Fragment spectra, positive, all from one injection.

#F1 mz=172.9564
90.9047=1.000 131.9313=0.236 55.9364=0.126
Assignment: Likely inorganic or metal-containing ion. Confidence 0.80. Eluted at 2420 s.

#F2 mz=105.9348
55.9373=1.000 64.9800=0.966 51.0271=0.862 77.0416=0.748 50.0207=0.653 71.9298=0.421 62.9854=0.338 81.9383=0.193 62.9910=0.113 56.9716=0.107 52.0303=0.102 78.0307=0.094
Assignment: Likely inorganic or metal-containing ion. Confidence 0.80. Eluted at 2420 s.

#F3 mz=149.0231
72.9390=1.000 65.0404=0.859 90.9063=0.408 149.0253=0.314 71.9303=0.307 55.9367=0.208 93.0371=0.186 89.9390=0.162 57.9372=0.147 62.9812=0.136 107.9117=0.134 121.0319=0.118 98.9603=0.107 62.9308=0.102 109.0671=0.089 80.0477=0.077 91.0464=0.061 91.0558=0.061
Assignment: Composition C8H5O3+; not identified further. Some main peaks are unassigned, so the spectrum may be mixed. Eluted at 2419 s.

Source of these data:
Source given for the study: vinegar
MS platform: Agilent 5977B,  TripleTOF5600
Sample: material: commercial vinegar
Title: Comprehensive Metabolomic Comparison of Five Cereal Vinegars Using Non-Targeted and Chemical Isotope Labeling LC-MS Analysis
